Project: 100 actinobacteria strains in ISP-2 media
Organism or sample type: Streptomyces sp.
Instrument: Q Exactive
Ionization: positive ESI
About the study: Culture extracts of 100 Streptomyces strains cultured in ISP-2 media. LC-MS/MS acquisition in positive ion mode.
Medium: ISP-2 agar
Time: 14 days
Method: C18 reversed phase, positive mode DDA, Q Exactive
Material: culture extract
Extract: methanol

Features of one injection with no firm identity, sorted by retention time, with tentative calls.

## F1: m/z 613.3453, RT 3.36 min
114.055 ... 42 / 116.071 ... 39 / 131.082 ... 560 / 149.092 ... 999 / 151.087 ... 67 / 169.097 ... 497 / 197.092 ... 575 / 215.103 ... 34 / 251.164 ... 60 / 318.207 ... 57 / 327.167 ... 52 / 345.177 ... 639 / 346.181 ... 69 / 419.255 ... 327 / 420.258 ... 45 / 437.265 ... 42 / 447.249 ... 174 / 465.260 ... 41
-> Small ions: 151.087 C8H11N2O+, 149.092 C5H13N2O3+, 131.082 C5H11N2O2+. Ranked ion formulas (unconfirmed): C34H49N2O8+ (score 0.10, explains 98%).

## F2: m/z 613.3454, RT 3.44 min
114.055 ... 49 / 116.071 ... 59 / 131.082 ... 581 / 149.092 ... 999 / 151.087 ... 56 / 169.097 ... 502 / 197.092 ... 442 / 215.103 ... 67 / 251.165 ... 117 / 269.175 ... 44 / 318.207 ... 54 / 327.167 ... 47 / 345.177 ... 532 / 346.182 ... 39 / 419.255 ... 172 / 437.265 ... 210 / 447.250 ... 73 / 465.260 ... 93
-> Small ions: 169.097 C8H13N2O2+, 151.087 C8H11N2O+, 149.092 C5H13N2O3+, 131.082 C5H11N2O2+, 116.071 C5H10NO2+.

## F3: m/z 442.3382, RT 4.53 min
101.096 ... 29 / 115.076 ... 76 [C6H11O2+] / 117.091 ... 999 [C6H13O2+] / 118.094 ... 41 / 175.133 ... 464 [C9H19O3+] / 176.137 ... 30 / 233.175 ... 113 [C12H25O4+] / 251.186 ... 49 [C12H27O5+] / 425.312 ... 58 [C21H45O8+ (loss of NH3)]
-> Likely PPG (7), CC(O)COC(C)COC(C)COC(C)COC(C)COC(C)COC(C)CO (C21H44O8, [M+NH4]+). Likely class: Organooxygen compounds.
Possible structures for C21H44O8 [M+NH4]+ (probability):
- 0.75 PPG (7), CC(O)COC(C)COC(C)COC(C)COC(C)COC(C)COC(C)CO
- 0.04 CC(O)COCC(C)OCC(C)OCC(C)OCC(C)OCC(C)OCC(C)O
- 0.21 not listed

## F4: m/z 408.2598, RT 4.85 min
101.060 ... 177 [C5H9O2+] / 109.065 ... 120 [C7H9O+] / 111.044 ... 65 [C6H7O2+] / 111.081 ... 113 [C7H11O+] / 113.060 ... 222 [C6H9O2+] / 115.075 ... 154 [C6H11O2+] / 121.101 ... 85 [C9H13+] / 123.081 ... 174 [C8H11O+] / 129.102 ... 62 / 131.070 ... 84 [C6H11O3+] / 169.086 ... 77 [C9H13O3+] / 189.123 ... 75 / 213.185 ... 999 [C13H25O2+] / 214.188 ... 87 / 221.012 ... 110 / 266.129 ... 66 / 304.086 ... 658 / 367.118 ... 76
-> Tentative composition C19H38NO8+.

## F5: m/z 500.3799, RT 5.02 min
101.096 ... 36 / 115.076 ... 101 [C6H11O2+] / 117.091 ... 999 [C6H13O2+] / 118.095 ... 36 / 123.081 ... 21 / 158.118 ... 22 / 175.133 ... 466 [C9H19O3+] / 233.175 ... 125 [C12H25O4+] / 251.186 ... 26 / 309.227 ... 26
-> Likely PPG (8), CC(O)COC(C)COC(C)COC(C)COC(C)COC(C)COC(C)COC(C)CO (C24H50O9, [M+NH4]+).
Possible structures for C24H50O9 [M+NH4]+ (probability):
- 0.76 PPG (8), CC(O)COC(C)COC(C)COC(C)COC(C)COC(C)COC(C)COC(C)CO
- 0.05 OCCCOCCCOCCCOCCCOCCCOCCCOCCCOCCCO
- 0.04 CC(O)COC(C)COC(C)COC(C)COCC(C)OCC(C)OCC(C)OCC(C)O
- 0.15 not listed

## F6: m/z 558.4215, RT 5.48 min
111.081 ... 28 / 113.060 ... 27 / 115.076 ... 131 [C6H11O2+] / 117.091 ... 999 [C6H13O2+] / 118.094 ... 52 / 123.042 ... 30 / 123.081 ... 39 / 137.096 ... 32 / 158.118 ... 22 / 175.133 ... 440 [C9H19O3+] / 233.175 ... 107 [C12H25O4+] / 291.216 ... 24
-> Tentatively PPG (9), CC(O)COC(C)COC(C)COC(C)COC(C)COC(C)COC(C)COC(C)COC(C)CO (C27H56O10, [M+NH4]+).
Possible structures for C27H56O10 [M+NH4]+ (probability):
- 0.65 PPG (9), CC(O)COC(C)COC(C)COC(C)COC(C)COC(C)COC(C)COC(C)COC(C)CO
- 0.35 not listed

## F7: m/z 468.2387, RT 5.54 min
111.081 ... 59 [C7H11O+] / 123.081 ... 105 [C8H11O+] / 137.096 ... 83 [C9H13O+] / 147.081 ... 60 [C10H11O+] / 149.097 ... 63 [C10H13O+] / 151.039 ... 58 [C8H7O3+] / 160.076 ... 135 [C10H10NO+] / 161.096 ... 55 [C11H13O+] / 167.107 ... 52 [C10H15O2+] / 188.071 ... 139 [C11H10NO2+] / 189.164 ... 118 [C14H21+] / 195.102 ... 54 [C11H15O3+] / 199.148 ... 182 [C15H19+] / 206.081 ... 533 [C11H12NO3+] / 217.159 ... 475 [C15H21O+] / 218.082 ... 279 [C12H12NO3+] / 263.164 ... 999 [C16H23O3+] / 264.168 ... 92
-> Likely formula C27H33NO6 ([M+H]+, ion C27H34NO6+).

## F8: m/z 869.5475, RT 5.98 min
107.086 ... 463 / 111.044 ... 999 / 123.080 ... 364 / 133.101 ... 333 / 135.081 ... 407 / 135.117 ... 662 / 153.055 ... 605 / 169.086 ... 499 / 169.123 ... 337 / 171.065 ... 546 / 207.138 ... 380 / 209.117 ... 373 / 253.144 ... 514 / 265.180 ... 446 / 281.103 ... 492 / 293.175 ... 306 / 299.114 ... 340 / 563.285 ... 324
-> Small ions: 169.123 C10H17O2+, 153.055 C8H9O3+, 135.117 C10H15+, 135.081 C9H11O+, 133.101 C10H13+, 111.044 C6H7O2+, 107.086 C8H11+.

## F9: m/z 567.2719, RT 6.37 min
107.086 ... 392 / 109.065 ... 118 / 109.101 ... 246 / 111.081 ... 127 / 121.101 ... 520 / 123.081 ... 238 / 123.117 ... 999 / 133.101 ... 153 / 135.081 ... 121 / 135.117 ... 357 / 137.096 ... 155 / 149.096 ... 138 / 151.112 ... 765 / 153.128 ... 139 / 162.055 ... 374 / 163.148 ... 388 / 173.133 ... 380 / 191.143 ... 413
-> Small ions: 173.133 C13H17+, 163.148 C12H19+, 153.128 C10H17O+, 151.112 C10H15O+, 149.096 C10H13O+, 137.096 C9H13O+, 135.117 C10H15+, 135.081 C9H11O+, 133.101 C10H13+, 123.117 C9H15+, 123.081 C8H11O+, 121.101 C9H13+, 111.081 C7H11O+, 109.101 C8H13+, 109.065 C7H9O+, 107.086 C8H11+.

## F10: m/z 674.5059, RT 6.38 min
101.096 ... 21 / 115.076 ... 136 [C6H11O2+] / 117.091 ... 999 [C6H13O2+] / 118.095 ... 27 / 123.081 ... 27 / 158.118 ... 40 / 175.133 ... 391 [C9H19O3+] / 233.175 ... 88 [C12H25O4+]
-> Tentatively PPG (11), CC(O)COC(C)COC(C)COC(C)COC(C)COC(C)COC(C)COC(C)COC(C)COC(C)COC(C)CO (C33H68O12, [M+NH4]+). Likely class: Organooxygen compounds.
Possible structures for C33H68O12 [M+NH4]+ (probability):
- 0.69 PPG (11), CC(O)COC(C)COC(C)COC(C)COC(C)COC(C)COC(C)COC(C)COC(C)COC(C)COC(C)CO
- 0.31 not listed

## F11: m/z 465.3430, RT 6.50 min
101.060 ... 84 [C5H9O2+] / 101.096 ... 64 [C6H13O+] / 109.065 ... 106 [C7H9O+] / 111.081 ... 94 [C7H11O+] / 113.060 ... 207 [C6H9O2+] / 115.076 ... 842 [C6H11O2+] / 117.091 ... 214 [C6H13O2+] / 121.101 ... 67 [C9H13+] / 123.081 ... 207 [C8H11O+] / 131.070 ... 66 [C6H11O3+] / 137.096 ... 51 [C9H13O+] / 157.086 ... 51 [C8H13O3+] / 157.123 ... 999 [C9H17O2+] / 175.133 ... 64 [C9H19O3+] / 331.131 ... 298 / 377.092 ... 132 / 433.153 ... 89 / 433.181 ... 54
-> Likely formula C24H48O8 ([M+H]+, ion C24H49O8+).

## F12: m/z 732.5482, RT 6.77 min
101.060 ... 41 [C5H9O2+] / 113.060 ... 67 [C6H9O2+] / 115.076 ... 173 [C6H11O2+] / 117.091 ... 999 [C6H13O2+] / 123.080 ... 89 [C8H11O+] / 137.057 ... 29 / 139.076 ... 35 / 158.118 ... 28 / 168.904 ... 31 / 175.133 ... 471 [C9H19O3+] / 233.175 ... 103 [C12H25O4+] / 313.743 ... 31 / 313.770 ... 46 / 313.785 ... 34 / 591.536 ... 123 / 592.539 ... 39 / 608.181 ... 26 / 635.009 ... 28
-> Tentatively PPG (12), CC(O)COC(C)COC(C)COC(C)COC(C)COC(C)COC(C)COC(C)COC(C)COC(C)COC(C)COC(C)CO (C36H74O13, [M+NH4]+).
Possible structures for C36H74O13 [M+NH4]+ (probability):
- 0.65 PPG (12), CC(O)COC(C)COC(C)COC(C)COC(C)COC(C)COC(C)COC(C)COC(C)COC(C)COC(C)COC(C)CO
- 0.35 not listed

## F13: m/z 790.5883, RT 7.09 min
101.060 ... 33 / 101.096 ... 40 / 113.060 ... 36 / 115.076 ... 162 [C6H11O2+] / 117.091 ... 999 [C6H13O2+] / 118.094 ... 26 / 121.102 ... 22 / 123.081 ... 51 [C8H11O+] / 137.096 ... 27 / 158.118 ... 31 / 159.139 ... 24 / 175.133 ... 421 [C9H19O3+] / 176.137 ... 26 / 233.175 ... 69 [C12H25O4+]
-> Likely CC(O)COC(C)COC(C)COC(C)COC(C)COC(C)COC(C)COC(C)COC(C)COC(C)COC(C)COC(C)COC(C)CO (C39H80O14, [M+NH4]+).
Possible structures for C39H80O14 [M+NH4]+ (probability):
- 0.74 CC(O)COC(C)COC(C)COC(C)COC(C)COC(C)COC(C)COC(C)COC(C)COC(C)COC(C)COC(C)COC(C)CO
- 0.26 not listed

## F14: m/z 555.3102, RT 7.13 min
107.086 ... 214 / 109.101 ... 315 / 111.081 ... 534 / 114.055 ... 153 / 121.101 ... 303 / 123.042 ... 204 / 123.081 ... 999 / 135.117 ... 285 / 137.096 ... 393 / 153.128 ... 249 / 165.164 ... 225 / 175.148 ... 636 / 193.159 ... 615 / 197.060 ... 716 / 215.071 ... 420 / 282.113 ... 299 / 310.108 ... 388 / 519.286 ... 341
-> Small ions: 165.164 C12H21+, 153.128 C10H17O+, 137.096 C9H13O+, 135.117 C10H15+, 123.081 C8H11O+, 121.101 C9H13+, 114.055 C5H8NO2+, 111.081 C7H11O+, 109.101 C8H13+, 107.086 C8H11+. Ranked ion formulas (unconfirmed): C28H47N2O7S+ (score 0.14, explains 96%).

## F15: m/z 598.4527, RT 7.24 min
101.096 ... 66 [C6H13O+] / 115.076 ... 447 [C6H11O2+] / 117.091 ... 134 [C6H13O2+] / 123.042 ... 34 / 123.081 ... 38 / 157.123 ... 999 [C9H17O2+] / 158.126 ... 36 / 159.138 ... 40 / 175.133 ... 68 [C9H19O3+] / 215.165 ... 86 [C12H23O3+] / 233.175 ... 21 / 557.262 ... 43
-> Likely formula C30H60O10 ([M+NH4]+, ion C30H64NO10+). Likely class: Organooxygen compounds.
Possible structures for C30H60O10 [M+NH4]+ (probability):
- 0.09 C=CCOCC(C)OCC(C)OCC(C)OCC(C)OCC(C)OCC(C)OCC(C)OCC(C)OCC(C)O (in silico)
- 0.06 C=CCOC(C)COC(C)COC(C)COC(C)COC(C)COC(C)COC(C)COC(C)COC(C)CO (in silico)
- 0.85 not listed

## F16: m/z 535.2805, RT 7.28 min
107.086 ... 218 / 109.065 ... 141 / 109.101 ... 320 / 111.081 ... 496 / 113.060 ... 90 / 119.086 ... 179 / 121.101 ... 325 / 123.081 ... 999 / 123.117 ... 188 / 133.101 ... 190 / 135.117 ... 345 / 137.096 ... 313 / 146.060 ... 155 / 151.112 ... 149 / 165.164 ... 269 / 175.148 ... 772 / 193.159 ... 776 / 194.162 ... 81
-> Small ions: 165.164 C12H21+, 151.112 C10H15O+, 137.096 C9H13O+, 135.117 C10H15+, 133.101 C10H13+, 123.117 C9H15+, 123.081 C8H11O+, 121.101 C9H13+, 119.086 C9H11+, 113.060 C6H9O2+, 111.081 C7H11O+, 109.101 C8H13+, 109.065 C7H9O+, 107.086 C8H11+. Ranked ion formulas (unconfirmed): C31H39N2O6+ (score 0.20, explains 97%).

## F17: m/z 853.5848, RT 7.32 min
101.060 ... 10 / 109.101 ... 50 [C8H13+] / 111.117 ... 17 [C8H15+] / 113.060 ... 23 [C6H9O2+] / 115.075 ... 15 / 123.042 ... 13 / 123.080 ... 18 [C8H11O+] / 123.117 ... 24 [C9H15+] / 137.133 ... 10 / 139.075 ... 10 / 197.079 ... 9 / 239.237 ... 24 [C16H31O+] / 315.112 ... 9 / 440.129 ... 8 / 583.551 ... 9 / 593.551 ... 414 [C36H74NaO4+] / 594.555 ... 106 / 853.587 ... 999 [precursor]
-> Likely CC(O)COC(C)COC(C)COC(C)COC(C)COC(C)COC(C)COC(C)COC(C)COC(C)COC(C)COC(C)COC(C)COC(C)CO (C42H86O15, [M+Na]+). Likely class: Organooxygen compounds. This ion alone may not settle the call.

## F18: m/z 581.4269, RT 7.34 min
101.060 ... 69 [C5H9O2+] / 109.065 ... 87 [C7H9O+] / 109.101 ... 70 [C8H13+] / 111.044 ... 75 [C6H7O2+] / 111.081 ... 94 [C7H11O+] / 113.060 ... 132 [C6H9O2+] / 115.076 ... 836 [C6H11O2+] / 117.091 ... 244 [C6H13O2+] / 123.042 ... 193 / 123.081 ... 272 [C8H11O+] / 127.075 ... 82 [C7H11O2+] / 137.096 ... 105 [C9H13O+] / 139.076 ... 69 [C8H11O2+] / 157.123 ... 999 [C9H17O2+] / 169.086 ... 100 [C9H13O3+] / 181.134 ... 64 / 313.772 ... 66 / 373.254 ... 69
-> Tentative composition C30H61O10+.
Possible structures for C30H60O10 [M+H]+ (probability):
- 0.11 C=CCOCC(C)OCC(C)OCC(C)OCC(C)OCC(C)OCC(C)OCC(C)OCC(C)OCC(C)O (in silico)
- 0.03 C=CCOC(C)COC(C)COC(C)COC(C)COC(C)COC(C)COC(C)COC(C)COC(C)CO (in silico)
- 0.86 not listed

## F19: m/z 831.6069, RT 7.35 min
101.060 ... 33 / 101.096 ... 38 / 109.065 ... 25 / 111.081 ... 30 / 115.076 ... 238 [C6H11O2+] / 117.091 ... 999 [C6H13O2+] / 121.101 ... 41 [C9H13+] / 123.042 ... 107 / 123.081 ... 53 [C8H11O+] / 175.133 ... 307 [C9H19O3+] / 181.084 ... 26 / 193.084 ... 26 / 195.100 ... 26 / 197.079 ... 36 / 209.078 ... 24 / 223.094 ... 27 / 233.175 ... 87 [C12H25O4+] / 253.106 ... 32
-> Tentatively CC(O)COC(C)COC(C)COC(C)COC(C)COC(C)COC(C)COC(C)COC(C)COC(C)COC(C)COC(C)COC(C)COC(C)CO (C42H86O15, [M+H]+).
Possible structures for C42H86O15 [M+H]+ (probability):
- 0.56 CC(O)COC(C)COC(C)COC(C)COC(C)COC(C)COC(C)COC(C)COC(C)COC(C)COC(C)COC(C)COC(C)COC(C)CO
- 0.44 not listed

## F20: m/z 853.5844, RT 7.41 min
109.065 ... 6 / 109.101 ... 26 [C8H13+] / 111.081 ... 10 / 111.117 ... 8 / 113.060 ... 13 [C6H9O2+] / 115.075 ... 8 / 121.101 ... 6 / 123.042 ... 10 / 123.081 ... 18 [C8H11O+] / 123.117 ... 16 [C9H15+] / 137.133 ... 10 / 141.091 ... 6 / 153.128 ... 6 / 239.237 ... 15 [C16H31O+] / 355.323 ... 6 / 593.551 ... 263 [C36H74NaO4+] / 594.555 ... 64 / 853.587 ... 999 [precursor]
-> Likely CC(O)COC(C)COC(C)COC(C)COC(C)COC(C)COC(C)COC(C)COC(C)COC(C)COC(C)COC(C)COC(C)COC(C)CO (C42H86O15, [M+Na]+). This ion alone may not settle the call.

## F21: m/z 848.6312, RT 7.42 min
101.096 ... 47 [C6H13O+] / 111.081 ... 30 / 115.076 ... 352 [C6H11O2+] / 117.091 ... 999 [C6H13O2+] / 121.101 ... 27 / 123.042 ... 34 / 123.080 ... 45 [C8H11O+] / 137.057 ... 25 / 157.122 ... 73 [C9H17O2+] / 159.138 ... 33 / 175.133 ... 376 [C9H19O3+] / 233.175 ... 138 [C12H25O4+] / 285.243 ... 48 [C17H33O3+] / 299.258 ... 98 [C18H35O3+] / 523.473 ... 27 / 613.955 ... 24 / 630.316 ... 23 / 798.568 ... 24
-> Likely CC(O)COC(C)COC(C)COC(C)COC(C)COC(C)COC(C)COC(C)COC(C)COC(C)COC(C)COC(C)COC(C)COC(C)CO (C42H86O15, [M+NH4]+).
Possible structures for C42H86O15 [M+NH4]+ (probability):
- 0.76 CC(O)COC(C)COC(C)COC(C)COC(C)COC(C)COC(C)COC(C)COC(C)COC(C)COC(C)COC(C)COC(C)COC(C)CO
- 0.24 not listed

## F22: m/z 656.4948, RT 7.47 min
101.060 ... 24 / 101.096 ... 78 [C6H13O+] / 113.060 ... 34 / 115.076 ... 543 [C6H11O2+] / 117.091 ... 194 [C6H13O2+] / 123.042 ... 51 / 123.080 ... 66 [C8H11O+] / 137.057 ... 37 / 139.076 ... 25 / 157.123 ... 999 [C9H17O2+] / 158.126 ... 40 / 159.138 ... 64 [C9H19O2+] / 163.073 ... 25 / 175.133 ... 90 [C9H19O3+] / 215.164 ... 76 [C12H23O3+] / 233.175 ... 26 / 251.186 ... 29 / 295.151 ... 24
-> Likely formula C33H66O11 ([M+NH4]+, ion C33H70NO11+).
Possible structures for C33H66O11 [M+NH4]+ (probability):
- 0.09 C=CCOCC(C)OCC(C)OCC(C)OCC(C)OCC(C)OCC(C)OCC(C)OCC(C)OCC(C)OCC(C)O (in silico)
- 0.06 C=CCOC(C)COC(C)COC(C)COC(C)COC(C)COC(C)COC(C)COC(C)COC(C)COC(C)CO (in silico)
- 0.05 C=CCOCCCOCCCOCCCOCCCOCCCOCCCOCCCOCCCOCCCOCC(C)O
- 0.03 CCC(C)(C)C(=O)OCC(C)OCC(C)OCC(C)OCC(C)OCC(C)OCC(C)OCC(C)OCC(C)OCC(C)O
- 0.77 not listed

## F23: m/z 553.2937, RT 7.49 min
107.086 ... 218 [C8H11+] / 109.065 ... 119 [C7H9O+] / 109.101 ... 241 [C8H13+] / 111.081 ... 471 [C7H11O+] / 119.086 ... 199 [C9H11+] / 121.101 ... 283 [C9H13+] / 123.081 ... 999 [C8H11O+] / 123.117 ... 166 [C9H15+] / 133.101 ... 219 [C10H13+] / 135.117 ... 300 [C10H15+] / 137.096 ... 303 [C9H13O+] / 146.060 ... 258 [C9H8NO+] / 151.112 ... 155 [C10H15O+] / 165.164 ... 161 [C12H21+] / 175.148 ... 675 [C13H19+] / 184.076 ... 105 [C12H10NO+] / 193.159 ... 527 [C13H21O+] / 212.071 ... 335 [C13H10NO2+]
-> Tentatively Manumycin D, CCCCC(C)C=C(C)C=C(C)C(=O)NC1=CC(O)(C=CC=CC=CC(=O)NC2=C(O)CCC2=O)C(O)CC1=O or a related isomer (C31H40N2O7, [M+H]+).
Possible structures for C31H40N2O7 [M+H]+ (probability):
- 0.29 Manumycin D, CCCCC(C)C=C(C)C=C(C)C(=O)NC1=CC(O)(C=CC=CC=CC(=O)NC2=C(O)CCC2=O)C(O)CC1=O
- 0.71 not listed

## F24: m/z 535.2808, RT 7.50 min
107.086 ... 228 [C8H11+] / 109.101 ... 294 [C8H13+] / 111.081 ... 521 [C7H11O+] / 119.086 ... 160 [C9H11+] / 121.101 ... 257 [C9H13+] / 123.081 ... 999 [C8H11O+] / 133.101 ... 217 [C10H13+] / 135.117 ... 245 [C10H15+] / 137.096 ... 343 [C9H13O+] / 146.060 ... 190 [C9H8NO+] / 151.112 ... 157 [C10H15O+] / 165.164 ... 156 [C12H21+] / 175.148 ... 561 [C13H19+] / 193.159 ... 349 [C13H21O+] / 212.071 ... 194 [C13H10NO2+] / 237.149 ... 206 [C14H21O3+] / 251.165 ... 174 [C15H23O3+] / 499.306 ... 269
-> Tentative composition C31H39N2O6+. This ion alone may not settle the call.

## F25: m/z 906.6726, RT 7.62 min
101.096 ... 55 [C6H13O+] / 111.080 ... 41 [C7H11O+] / 111.940 ... 33 / 113.060 ... 47 [C6H9O2+] / 114.898 ... 30 / 115.076 ... 384 [C6H11O2+] / 117.091 ... 999 [C6H13O2+] / 118.095 ... 36 / 123.042 ... 59 / 123.080 ... 84 [C8H11O+] / 157.122 ... 51 [C9H17O2+] / 175.133 ... 333 [C9H19O3+] / 195.100 ... 32 / 233.175 ... 111 [C12H25O4+] / 455.082 ... 33 / 522.222 ... 30 / 733.149 ... 38 / 838.690 ... 31
-> Likely CC(O)COC(C)COC(C)COC(C)COC(C)COC(C)COC(C)COC(C)COC(C)COC(C)COC(C)COC(C)COC(C)COC(C)COC(C)CO (C45H92O16, [M+NH4]+).
Possible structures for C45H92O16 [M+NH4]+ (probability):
- 0.74 CC(O)COC(C)COC(C)COC(C)COC(C)COC(C)COC(C)COC(C)COC(C)COC(C)COC(C)COC(C)COC(C)COC(C)COC(C)CO
- 0.26 not listed
